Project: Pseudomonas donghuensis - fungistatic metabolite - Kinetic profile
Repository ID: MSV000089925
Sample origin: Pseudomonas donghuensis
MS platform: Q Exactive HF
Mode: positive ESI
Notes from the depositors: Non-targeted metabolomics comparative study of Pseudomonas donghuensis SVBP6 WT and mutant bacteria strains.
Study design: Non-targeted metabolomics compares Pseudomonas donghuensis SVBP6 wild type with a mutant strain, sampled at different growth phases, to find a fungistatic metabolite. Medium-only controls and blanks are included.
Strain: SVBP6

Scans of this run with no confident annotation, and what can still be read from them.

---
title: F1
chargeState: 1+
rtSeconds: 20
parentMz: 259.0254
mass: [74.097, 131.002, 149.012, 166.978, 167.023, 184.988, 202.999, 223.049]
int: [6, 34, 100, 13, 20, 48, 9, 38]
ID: Reads as metal adduct ion. Confidence 0.63.

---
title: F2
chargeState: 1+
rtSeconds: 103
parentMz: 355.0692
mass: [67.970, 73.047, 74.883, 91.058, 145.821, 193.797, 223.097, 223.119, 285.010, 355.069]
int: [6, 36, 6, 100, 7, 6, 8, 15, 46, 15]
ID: Reads as siloxane background ion. Confidence 0.95.

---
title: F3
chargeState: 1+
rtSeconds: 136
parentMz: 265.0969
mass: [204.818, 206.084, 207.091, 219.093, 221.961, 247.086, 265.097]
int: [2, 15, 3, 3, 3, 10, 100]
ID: Likely Perlolyrine, OCc1ccc(-c2nccc3c2[nH]c2ccccc23)o1 (C16H12N2O2, [M+H]+). Confidence 0.71.
Candidates for C16H12N2O2 [M+H]+, with the chance of each: Perlolyrine, OCc1ccc(-c2nccc3c2[nH]c2ccccc23)o1 (0.71); something else (0.29)
Peak assignments: 265.097: C16H13N2O2+ (precursor); 219.093: C15H11N2+ (CH2O2 lost); 207.091: C14H11N2+ (C2H2O2 lost); 206.084: C14H10N2+•

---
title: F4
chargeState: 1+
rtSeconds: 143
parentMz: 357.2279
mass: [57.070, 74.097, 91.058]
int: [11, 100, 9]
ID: Small ions: 74.097 C4H12N+, 57.070 C4H9+.

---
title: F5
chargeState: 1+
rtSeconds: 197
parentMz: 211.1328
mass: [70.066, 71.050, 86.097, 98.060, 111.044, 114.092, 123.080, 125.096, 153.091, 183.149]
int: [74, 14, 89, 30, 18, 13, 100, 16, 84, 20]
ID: Small ions: 125.096 C8H13O+, 123.080 C8H11O+, 111.044 C6H7O2+, 86.097 C5H12N+. Often a marker: 86.097 (leucine or isoleucine immonium); isomers are possible.

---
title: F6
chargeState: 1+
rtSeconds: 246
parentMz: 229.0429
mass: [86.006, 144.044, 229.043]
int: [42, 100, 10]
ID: Likely Indothiazinone, O=C(c1nccs1)c1c[nH]c2ccccc12 (C12H8N2OS, [M+H]+). Class: Indoles and derivatives. Confidence 0.80.
Candidates for C12H8N2OS [M+H]+, with the chance of each: Indothiazinone, O=C(c1nccs1)c1c[nH]c2ccccc12 (0.80); something else (0.20)
Peak assignments: 229.043: C12H9N2OS+ (precursor); 144.044: C9H6NO+ (piece *C(=O)c1c[nH]c2ccccc12); 86.006: C3H4NS+

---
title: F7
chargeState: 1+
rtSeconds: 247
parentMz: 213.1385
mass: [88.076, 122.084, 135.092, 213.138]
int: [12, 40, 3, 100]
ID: Ion C14H17N2+, likely [M+H]+ of C14H16N2; structure open. Confidence 0.90.
Peak assignments: 213.138: C14H17N2+ (precursor); 135.092: C8H11N2+ (C6H6 lost); 122.084: C7H10N2+•

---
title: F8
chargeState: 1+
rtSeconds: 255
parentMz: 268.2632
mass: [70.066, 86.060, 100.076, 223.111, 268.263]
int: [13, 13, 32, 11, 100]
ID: Ion C17H34NO+, likely [M+H]+ of C17H33NO; structure open. Confidence 0.71.
Peak assignments: 268.263: C17H34NO+ (precursor); 100.076: C5H10NO+; 86.060: C4H8NO+; 70.066: C4H8N+

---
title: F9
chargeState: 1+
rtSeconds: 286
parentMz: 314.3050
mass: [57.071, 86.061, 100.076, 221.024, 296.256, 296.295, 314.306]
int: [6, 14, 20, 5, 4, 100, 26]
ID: Ion C19H40NO2+, likely [M+H]+ of C19H39NO2; structure open. Confidence 0.88.
Peak assignments: 314.306: C19H40NO2+ (precursor); 296.295: C19H38NO+ (H2O lost); 100.076: C5H10NO+; 86.061: C4H8NO+; 57.071: C4H9+

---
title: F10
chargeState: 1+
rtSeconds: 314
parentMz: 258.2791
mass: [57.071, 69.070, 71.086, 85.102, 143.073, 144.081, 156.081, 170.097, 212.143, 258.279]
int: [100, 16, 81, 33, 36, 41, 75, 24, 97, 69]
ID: The ion is C16H36NO+. This scan alone may not settle the call.

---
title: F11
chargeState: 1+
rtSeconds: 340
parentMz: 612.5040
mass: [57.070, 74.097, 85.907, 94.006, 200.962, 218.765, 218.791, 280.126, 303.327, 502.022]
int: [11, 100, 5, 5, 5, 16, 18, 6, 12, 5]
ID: Small ions: 74.097 C4H12N+, 57.070 C4H9+.

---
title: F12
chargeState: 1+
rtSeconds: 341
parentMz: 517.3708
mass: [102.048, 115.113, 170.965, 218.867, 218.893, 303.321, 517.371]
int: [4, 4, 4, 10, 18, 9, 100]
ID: The ion is C26H54NaO8+. Another ion of the same compound would help confirm this.

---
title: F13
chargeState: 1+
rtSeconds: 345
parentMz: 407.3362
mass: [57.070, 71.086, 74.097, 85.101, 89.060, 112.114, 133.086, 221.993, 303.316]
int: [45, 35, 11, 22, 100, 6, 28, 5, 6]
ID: [M+H]+ of C22H46O6; probably Laureth-5, CCCCCCCCCCCCOCCOCCOCCOCCOCCO or a near isomer. Class: Organooxygen compounds. Confidence 0.88.
Candidates for C22H46O6 [M+H]+, with the chance of each: Laureth-5, CCCCCCCCCCCCOCCOCCOCCOCCOCCO (0.88); something else (0.12)
Peak assignments: 85.101: C6H13+; 71.086: C5H11+; 57.070: C4H9+

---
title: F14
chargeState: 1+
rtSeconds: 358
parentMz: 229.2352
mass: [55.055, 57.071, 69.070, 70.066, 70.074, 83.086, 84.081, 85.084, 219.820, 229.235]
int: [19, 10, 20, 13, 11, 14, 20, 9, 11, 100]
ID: Ion C14H30NO+, likely [M+H]+ of C14H29NO; structure open. The selected precursor is its M+1 isotope peak. Confidence 0.80.

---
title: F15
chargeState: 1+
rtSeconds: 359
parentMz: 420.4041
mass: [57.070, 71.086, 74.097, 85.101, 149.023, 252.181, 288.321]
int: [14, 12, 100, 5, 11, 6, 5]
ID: Small ions: 85.101 C6H13+, 74.097 C4H12N+, 71.086 C5H11+.

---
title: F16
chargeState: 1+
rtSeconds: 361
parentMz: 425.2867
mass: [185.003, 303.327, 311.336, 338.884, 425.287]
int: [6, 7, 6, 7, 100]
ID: The ion is C22H42NaO6+. Another ion of the same compound would help confirm this.

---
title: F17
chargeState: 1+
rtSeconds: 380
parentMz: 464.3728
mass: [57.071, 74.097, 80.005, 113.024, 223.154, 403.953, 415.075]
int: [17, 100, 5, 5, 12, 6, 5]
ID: Ion formula probably C28H50NO4+. Confidence 0.86.
Peak assignments: 113.024: C5H5O3+; 74.097: C4H12N+; 57.071: C4H9+

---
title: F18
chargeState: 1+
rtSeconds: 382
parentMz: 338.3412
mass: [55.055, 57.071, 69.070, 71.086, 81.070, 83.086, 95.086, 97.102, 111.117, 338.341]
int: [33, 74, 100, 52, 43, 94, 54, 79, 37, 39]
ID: Ion C22H44NO+, likely [M+H]+ of C22H43NO; structure open. Class: Fatty Acyls. Confidence 0.94.
Peak assignments: 338.341: C22H44NO+ (precursor); 111.117: C8H15+; 97.102: C7H13+; 95.086: C7H11+; 83.086: C6H11+; 81.070: C6H9+; 71.086: C5H11+; 69.070: C5H9+; 57.071: C4H9+; 55.055: C4H7+

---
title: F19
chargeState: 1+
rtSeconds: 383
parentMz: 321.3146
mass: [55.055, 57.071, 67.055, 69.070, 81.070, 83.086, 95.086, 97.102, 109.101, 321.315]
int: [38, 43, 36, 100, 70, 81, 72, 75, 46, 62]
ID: Ion C22H41O+, likely [M+H-H2O]+ of C22H42O2; structure open. Class: Fatty Acyls. Confidence 0.86.
Peak assignments: 321.315: C22H41O+ (precursor); 109.101: C8H13+; 97.102: C7H13+; 95.086: C7H11+; 83.086: C6H11+; 81.070: C6H9+; 69.070: C5H9+; 67.055: C5H7+; 57.071: C4H9+; 55.055: C4H7+

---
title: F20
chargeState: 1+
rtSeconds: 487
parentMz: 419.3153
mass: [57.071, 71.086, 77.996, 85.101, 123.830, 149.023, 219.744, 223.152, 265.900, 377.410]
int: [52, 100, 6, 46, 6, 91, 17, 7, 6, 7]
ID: Ion C26H43O4+, likely [M+H]+ of C26H42O4; structure open. Class: Benzene and substituted derivatives. Confidence 0.96.
Candidates for C26H42O4 [M+H]+, with the chance of each: Diisononyl phthalate, CC(C)CCCCCCOC(=O)c1ccccc1C(=O)OCCCCCCC(C)C (0.30); Bis(3,5,5-trimethylhexyl) phthalate, CC(CCOC(=O)c1ccccc1C(=O)OCCC(C)CC(C)(C)C)CC(C)(C)C (0.05); bis(2,4-dimethylheptyl) benzene-1,2-dicarboxylate, CCCC(C)CC(C)COC(=O)c1ccccc1C(=O)OCC(C)CC(C)CCC (0.03); something else (0.62)
Peak assignments: 149.023: C8H5O3+; 85.101: C6H13+; 71.086: C5H11+; 57.071: C4H9+

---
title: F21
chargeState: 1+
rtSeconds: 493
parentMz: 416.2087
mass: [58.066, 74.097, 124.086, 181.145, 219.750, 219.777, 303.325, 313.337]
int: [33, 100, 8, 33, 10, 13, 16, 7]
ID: Small ions: 74.097 C4H12N+, 58.066 C3H8N+.

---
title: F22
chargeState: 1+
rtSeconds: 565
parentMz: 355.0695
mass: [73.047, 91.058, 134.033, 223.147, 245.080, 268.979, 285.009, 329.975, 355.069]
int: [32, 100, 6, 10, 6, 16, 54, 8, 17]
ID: Reads as siloxane background ion. Confidence 0.95.

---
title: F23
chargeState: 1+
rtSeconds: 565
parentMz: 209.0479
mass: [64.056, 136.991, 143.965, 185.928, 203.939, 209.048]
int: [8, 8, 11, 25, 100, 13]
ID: Reads as inorganic or metal-containing ion. This scan alone may not settle the call. Confidence 0.78.

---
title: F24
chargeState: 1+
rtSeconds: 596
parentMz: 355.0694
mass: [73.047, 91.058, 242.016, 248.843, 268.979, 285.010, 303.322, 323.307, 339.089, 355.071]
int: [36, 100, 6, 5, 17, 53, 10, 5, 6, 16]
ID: Reads as siloxane background ion. Confidence 0.95.
